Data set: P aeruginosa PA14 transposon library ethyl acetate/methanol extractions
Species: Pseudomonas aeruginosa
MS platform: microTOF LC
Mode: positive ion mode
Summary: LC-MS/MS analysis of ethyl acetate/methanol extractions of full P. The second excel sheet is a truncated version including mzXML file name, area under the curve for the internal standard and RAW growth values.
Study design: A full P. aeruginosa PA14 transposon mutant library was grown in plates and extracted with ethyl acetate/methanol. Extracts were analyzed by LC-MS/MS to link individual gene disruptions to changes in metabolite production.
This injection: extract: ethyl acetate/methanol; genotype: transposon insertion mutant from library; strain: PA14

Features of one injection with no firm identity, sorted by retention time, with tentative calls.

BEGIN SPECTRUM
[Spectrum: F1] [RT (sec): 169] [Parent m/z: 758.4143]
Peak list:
199.107	77 [C9H15N2O3+]
200.114	58 [C7H14N5O2+]
217.131	296
227.099	227 [C5H15N4O6+]
229.142	105
245.126	109
247.132	38
268.170	121
269.169	42
316.173	41
344.180	999
345.188	177
386.728	42
387.239	101
471.233	41
491.253	76
588.297	167
589.300	68
END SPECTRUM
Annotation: C37H56N7O10+; most likely C37H55N7O10 as [M+H]+. No structure assigned. Class: Carboxylic acids and derivatives.
Chance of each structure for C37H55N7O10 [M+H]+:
  0.22 CC(NC(=O)C(N)C(C)C)C(=O)N1CCCC1C(=O)NC(Cc1ccccc1)C(=O)N1CCCC1C(=O)NC(CCC(=O)O)C(=O)NC(C(=O)O)C(C)C (in silico)
  0.78 something else

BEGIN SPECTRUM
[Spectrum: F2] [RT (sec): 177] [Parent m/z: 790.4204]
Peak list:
120.082	68 [C8H10N+]
127.085	56
136.080	57
155.079	106
217.135	120 [C13H17N2O+]
229.154	420 [C11H21N2O3+]
233.123	322 [C8H17N4O4+]
234.126	50
245.129	88 [C14H17N2O2+]
252.141	59
261.121	173
286.175	248
383.229	999
384.232	146
408.186	103
530.288	89
562.272	58
790.416	185 [precursor]
END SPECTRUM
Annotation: Tentative composition C41H56N7O9+. A better scan would help confirm this.
Chance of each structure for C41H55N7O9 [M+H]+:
  0.37 CCC(C)C(NC(=O)C1CCCN1C(=O)CNC(=O)C1CCCN1C(=O)C(Cc1ccccc1)NC(=O)C1CCCN1C(=O)C(N)Cc1ccc(O)cc1)C(=O)O
  0.63 something else

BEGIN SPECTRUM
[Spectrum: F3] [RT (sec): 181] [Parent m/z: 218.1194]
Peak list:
90.049	69
105.072	87 [C8H9+]
110.069	82
130.059	261
131.070	100
144.040	100
145.051	58
158.059	353 [C10H8NO+ loss of C3H8O]
159.066	999
160.071	243
175.067	169
176.067	280
183.073	92
186.091	203 [C12H12NO+ loss of CH4O]
195.097	105
200.105	66 [C13H14NO+ loss of H2O]
202.112	63
218.118	796 [precursor]
END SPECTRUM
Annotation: Tentative composition C13H16NO2+.
Chance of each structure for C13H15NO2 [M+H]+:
  0.12 2-butyl-1-hydroxyquinolin-4-one, CCCCc1cc(=O)c2ccccc2n1O
  0.88 something else

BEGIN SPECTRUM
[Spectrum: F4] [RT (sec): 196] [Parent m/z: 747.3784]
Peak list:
70.066	75 [C4H8N+]
211.118	56
219.167	60
232.110	64
233.124	999 [C8H17N4O4+]
234.134	64
261.118	305
262.124	67
266.176	67 [C15H24NO3+]
279.140	60
372.199	73
376.184	198
377.194	88
378.190	73
426.115	64
441.247	95
481.209	58
714.376	69
END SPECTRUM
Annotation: Tentative composition C39H51N6O9+. A better scan would help confirm this.

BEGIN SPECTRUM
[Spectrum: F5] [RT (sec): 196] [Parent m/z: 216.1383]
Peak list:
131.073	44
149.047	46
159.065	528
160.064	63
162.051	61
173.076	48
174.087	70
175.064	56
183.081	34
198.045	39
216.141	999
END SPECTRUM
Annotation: Tentative composition C14H18NO+. A better scan would help confirm this.

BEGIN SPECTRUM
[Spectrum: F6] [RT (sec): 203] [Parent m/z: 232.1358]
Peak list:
120.044	47 [C7H6NO+]
130.063	183
144.040	53
149.858	59
158.061	249 [C10H8NO+ loss of C4H10O]
159.066	999
160.073	180
162.054	373 [C9H8NO2+ loss of C5H10]
163.060	66
172.076	419 [C11H10NO+ loss of C3H8O]
173.077	99
175.061	161
176.064	92
186.091	539 [C12H12NO+ loss of C2H6O]
187.093	69
198.090	38
200.114	38
232.135	899 [precursor]
END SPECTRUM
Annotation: Tentatively 1-hydroxy-2-pentylquinolin-4-one, CCCCCc1cc(=O)c2ccccc2n1O (C14H17NO2, [M+H]+). Class: Quinolines and derivatives.
Chance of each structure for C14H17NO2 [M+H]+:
  0.57 1-hydroxy-2-pentylquinolin-4-one, CCCCCc1cc(=O)c2ccccc2n1O
  0.43 something else

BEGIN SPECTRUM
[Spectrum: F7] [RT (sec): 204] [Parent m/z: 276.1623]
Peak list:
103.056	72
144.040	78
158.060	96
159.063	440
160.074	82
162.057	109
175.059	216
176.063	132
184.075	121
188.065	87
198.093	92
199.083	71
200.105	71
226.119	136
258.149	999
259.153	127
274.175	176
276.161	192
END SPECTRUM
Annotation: Tentative composition C16H22NO3+. A better scan would help confirm this. Much of the strong signal is not assigned to this ion.

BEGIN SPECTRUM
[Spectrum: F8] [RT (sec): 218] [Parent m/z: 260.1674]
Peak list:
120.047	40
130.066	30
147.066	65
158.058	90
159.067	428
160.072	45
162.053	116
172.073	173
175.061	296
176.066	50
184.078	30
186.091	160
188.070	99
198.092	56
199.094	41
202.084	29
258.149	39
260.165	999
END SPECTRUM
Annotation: Probably not a sample metabolite as such: calcium adduct ion, CaC15H26N+.

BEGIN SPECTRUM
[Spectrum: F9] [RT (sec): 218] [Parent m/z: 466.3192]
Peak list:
145.102	133 [C11H13+]
157.102	164 [C12H13+]
158.082	334 [C7H12NO3+]
171.116	177 [C13H15+]
199.144	190
209.130	498 [C16H17+]
211.151	210
213.163	166 [C16H21+]
227.166	341 [C13H23O3+]
229.157	160 [C16H21O+]
244.186	146
295.240	160
319.244	423
320.245	148
337.249	804 [C24H33O+]
338.251	157
412.280	999
413.299	206
END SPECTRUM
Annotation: Likely glycocholic acid, CC(CCC(=O)NCC(=O)O)C1CCC2C3C(O)CC4CC(O)CCC4(C)C3CC(O)C12C (C26H43NO6, [M+H]+). Class: Steroids and steroid derivatives.
Chance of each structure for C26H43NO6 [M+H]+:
  0.78 glycocholic acid, CC(CCC(=O)NCC(=O)O)C1CCC2C3C(O)CC4CC(O)CCC4(C)C3CC(O)C12C
  0.07 CC(CCC(=O)NCC(=O)O)C1CCC2C3(O)CCC4CC(O)CCC4(C)C3CC(O)C12C
  0.15 something else

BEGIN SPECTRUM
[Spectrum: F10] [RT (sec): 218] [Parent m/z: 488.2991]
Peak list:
159.069	67
182.082	89 [C9H12NO3+]
189.089	60
201.161	69
213.122	62
217.142	58 [C11H21O4+]
246.154	82
257.165	60
260.162	113
261.150	75 [C16H21O3+]
284.202	42 [C19H26NO+]
296.244	64
337.207	51
341.175	42 [C19H26NaO4+]
367.238	42
390.259	44 [C21H37NNaO4+ loss of C5H6O2]
411.169	55
488.295	999 [precursor]
END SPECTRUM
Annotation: Tentative composition C26H43NNaO6+. A better scan would help confirm this.

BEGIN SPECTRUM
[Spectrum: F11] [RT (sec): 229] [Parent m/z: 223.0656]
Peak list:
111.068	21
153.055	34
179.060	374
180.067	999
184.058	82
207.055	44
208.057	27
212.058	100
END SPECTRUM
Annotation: Probably not a sample metabolite as such: calcium adduct ion, CaC10H15O3+.

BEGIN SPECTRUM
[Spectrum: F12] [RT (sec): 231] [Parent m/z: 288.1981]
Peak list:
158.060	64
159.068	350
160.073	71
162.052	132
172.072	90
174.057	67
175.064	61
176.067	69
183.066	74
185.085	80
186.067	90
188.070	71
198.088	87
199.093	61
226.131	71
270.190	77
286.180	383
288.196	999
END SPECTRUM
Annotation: Tentative composition C18H26NO2+. A better scan would help confirm this.

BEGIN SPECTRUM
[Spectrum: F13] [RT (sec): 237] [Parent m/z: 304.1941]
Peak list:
146.060	30
158.058	85
159.066	205
160.073	46
162.049	70
172.076	49 [C11H10NO+]
173.084	37
175.065	32
176.071	74 [C10H10NO2+]
183.070	35
184.074	106
185.081	45
198.089	131
240.135	50
286.181	999 [C18H24NO2+ loss of H2O]
287.183	171
288.180	31
304.192	131 [precursor]
END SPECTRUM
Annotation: Tentative composition C18H26NO3+.

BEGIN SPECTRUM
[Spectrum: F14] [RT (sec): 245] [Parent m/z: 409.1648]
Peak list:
232.013	85
253.124	72 [C17H17O2+]
263.066	93 [C15H12NaO3+]
287.208	56
312.197	72
409.161	999 [precursor]
END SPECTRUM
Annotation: Tentative composition C22H26NaO6+. This ion alone may not settle the call.

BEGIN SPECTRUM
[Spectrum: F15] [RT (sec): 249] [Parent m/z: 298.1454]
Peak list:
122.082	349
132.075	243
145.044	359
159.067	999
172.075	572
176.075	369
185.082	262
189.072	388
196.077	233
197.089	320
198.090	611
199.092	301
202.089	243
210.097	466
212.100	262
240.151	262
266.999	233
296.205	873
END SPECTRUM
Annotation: Tentative composition C18H20NO3+. A better scan would help confirm this.

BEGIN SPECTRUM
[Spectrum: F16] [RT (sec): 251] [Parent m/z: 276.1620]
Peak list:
146.058	82
147.066	129
158.068	54
159.066	306
160.076	72 [C10H10NO+]
162.055	101 [C9H8NO2+]
172.073	126
175.061	999
176.068	226
178.047	64
186.088	115
187.095	70
188.071	221 [C11H10NO2+ loss of C5H12O]
189.074	79
202.087	224 [C12H12NO2+ loss of C4H10O]
273.205	61
274.180	728
276.159	341 [precursor]
END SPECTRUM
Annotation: C16H22NO3+; most likely C16H21NO3 as [M+H]+. No structure assigned. Class: Quinolines and derivatives. A better scan would help confirm this.
Chance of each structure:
  0.11 2-heptyl-1,3-dihydroxyquinolin-4-one, CCCCCCCc1c(O)c(=O)c2ccccc2n1O as [M+H]+
  0.09 1-hydroxy-2-(7-hydroxyheptyl)quinolin-1-ium-4-ol, OCCCCCCCc1cc(O)c2ccccc2[n+]1O as [M+H]+
  0.09 3-hydroxy-2-(7-hydroxyheptyl)-1H-quinolin-4-one, OCCCCCCCc1nc2ccccc2c(O)c1O as [M+H]+ (in silico)
  0.71 something else

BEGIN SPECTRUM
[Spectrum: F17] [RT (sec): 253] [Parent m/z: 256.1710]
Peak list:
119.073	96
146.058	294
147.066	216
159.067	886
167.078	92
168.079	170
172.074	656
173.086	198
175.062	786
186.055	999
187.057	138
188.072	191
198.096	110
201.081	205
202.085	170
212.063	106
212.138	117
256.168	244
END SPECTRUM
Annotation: Tentative composition C17H22NO+. A better scan would help confirm this. Much of the strong signal is not assigned to this ion.

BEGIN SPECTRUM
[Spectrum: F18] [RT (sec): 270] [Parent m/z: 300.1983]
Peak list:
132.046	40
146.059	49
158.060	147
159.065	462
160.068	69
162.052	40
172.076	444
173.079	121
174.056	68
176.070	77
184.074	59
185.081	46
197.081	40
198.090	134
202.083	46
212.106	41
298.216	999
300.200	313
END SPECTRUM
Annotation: Probably not a sample metabolite as such: calcium adduct ion, CaC18H30N+.

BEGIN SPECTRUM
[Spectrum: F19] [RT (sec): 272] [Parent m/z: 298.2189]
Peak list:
146.057	49
158.060	37 [C10H8NO+]
159.067	324
160.074	118
172.074	435 [C11H10NO+]
173.084	54
174.079	20
175.056	24
183.067	22
184.073	51
185.083	37
186.089	69 [C12H12NO+]
196.073	27
198.090	40 [C13H12NO+]
210.087	29
224.106	19
296.203	110
298.217	999 [precursor]
END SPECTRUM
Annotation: [M+H]+ of C20H27NO; a weak lead is CCCCCCCCC=CCc1cc(=O)c2ccccc2[nH]1 or something close to it. Class: Quinolines and derivatives.
Chance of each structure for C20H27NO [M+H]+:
  0.50 CCCCCCCCC=CCc1cc(=O)c2ccccc2[nH]1
  0.06 2-[(E)-dec-1-enyl]-1-methylquinolin-4-one, CCCCCCCCC=Cc1cc(=O)c2ccccc2n1C
  0.04 2-octyl-1-prop-1-enylquinolin-4-one, CC=Cn1c(CCCCCCCC)cc(=O)c2ccccc21
  0.40 something else

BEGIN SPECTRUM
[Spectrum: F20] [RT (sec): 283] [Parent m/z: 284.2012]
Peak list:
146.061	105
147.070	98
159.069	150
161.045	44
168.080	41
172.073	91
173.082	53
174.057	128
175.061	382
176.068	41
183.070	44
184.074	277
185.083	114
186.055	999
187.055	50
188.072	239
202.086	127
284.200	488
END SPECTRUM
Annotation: Probably not a sample metabolite as such: calcium adduct ion, CaC13H30N3O+.

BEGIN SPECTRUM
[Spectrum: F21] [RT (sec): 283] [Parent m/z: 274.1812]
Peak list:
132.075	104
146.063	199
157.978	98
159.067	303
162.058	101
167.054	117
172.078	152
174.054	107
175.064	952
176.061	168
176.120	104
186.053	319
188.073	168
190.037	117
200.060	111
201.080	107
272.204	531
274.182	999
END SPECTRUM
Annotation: C17H24NO2+; most likely C17H23NO2 as [M+H]+. No structure assigned.

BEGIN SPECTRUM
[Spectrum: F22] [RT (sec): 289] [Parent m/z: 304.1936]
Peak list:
146.061	73 [C9H8NO+]
147.067	125
174.052	58
175.061	999
176.065	144
186.056	64
188.064	72
189.077	58
200.068	50
202.085	149 [C12H12NO2+]
212.239	61
214.089	52
216.096	55
230.116	89 [C14H16NO2+ loss of C4H10O]
286.183	46 [C18H24NO2+ loss of H2O]
301.238	75
302.216	140
304.190	577 [precursor]
END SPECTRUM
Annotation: Tentative composition C18H26NO3+.

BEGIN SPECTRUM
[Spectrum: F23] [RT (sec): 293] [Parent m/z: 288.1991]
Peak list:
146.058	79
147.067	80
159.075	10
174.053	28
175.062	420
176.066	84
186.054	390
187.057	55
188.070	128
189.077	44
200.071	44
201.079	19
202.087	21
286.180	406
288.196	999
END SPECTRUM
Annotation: Probably not a sample metabolite as such: calcium adduct ion, CaC17H30N+.

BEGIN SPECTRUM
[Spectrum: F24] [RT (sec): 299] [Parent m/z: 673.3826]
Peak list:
129.052	66 [C4H10NaO3+]
142.994	49 [C3H4NaO5+]
187.056	66
191.023	74
211.131	155
315.107	534
316.097	54
333.111	69
357.191	107
381.260	833
382.266	198
503.243	267
504.247	136
519.194	74
527.320	168 [C26H48NaO9+]
528.323	141
532.244	53
673.380	999 [precursor]
END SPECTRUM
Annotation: [M+Na]+ of C32H58O13; a weak lead is Rha-Rha-C10-C10, CCCCCCCC(CC(=O)O)OC(=O)CC(CCCCCCC)OC1OC(C)C(O)C(O)C1OC1OC(C)C(O)C(O)C1O or something close to it. Class: Fatty Acyls.
Chance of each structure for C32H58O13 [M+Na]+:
  0.63 Rha-Rha-C10-C10, CCCCCCCC(CC(=O)O)OC(=O)CC(CCCCCCC)OC1OC(C)C(O)C(O)C1OC1OC(C)C(O)C(O)C1O
  0.06 CCCCCCCC(CC(=O)O)OC(=O)CC(CCCCCCC)OC1OC(C)C(O)C(OC2OC(C)C(O)C(O)C2O)C1O
  0.05 CCCCCCCC(CC(=O)O)OC(=O)CC(CCCCCCC)OC1(OC2OC(C)C(O)C(O)C2O)COC(C)C(O)C1O
  0.04 CCCCCC(C)C(CC(=O)O)OC(=O)CC(OC1OC(C)C(O)C(O)C1OC1OC(C)C(O)C(O)C1O)C(C)CCCCC
  0.22 something else

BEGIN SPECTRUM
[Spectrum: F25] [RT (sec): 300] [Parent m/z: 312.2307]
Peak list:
146.059	88 [C9H8NO+]
147.064	36
159.067	267
160.070	62
172.074	453 [C11H10NO+]
173.079	97
174.058	70
175.061	182
176.068	39
184.070	38
185.081	40
186.089	67
188.069	84
189.074	61
198.093	84 [C13H12NO+]
200.105	56 [C13H14NO+]
310.214	62
312.232	999 [precursor]
END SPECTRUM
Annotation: C21H30NO+; most likely C21H29NO as [M+H]+. No structure assigned. A better scan would help confirm this.
Chance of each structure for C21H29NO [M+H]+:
  0.07 2-(3'-(2'-hexylcyclopropyl)propyl)-4-hydroxyquinoline, CCCCCCC1CC1CCCc1cc(=O)c2ccccc2[nH]1
  0.04 CCCCCCC=CCCCCc1cc(=O)c2ccccc2[nH]1 (in silico)
  0.89 something else
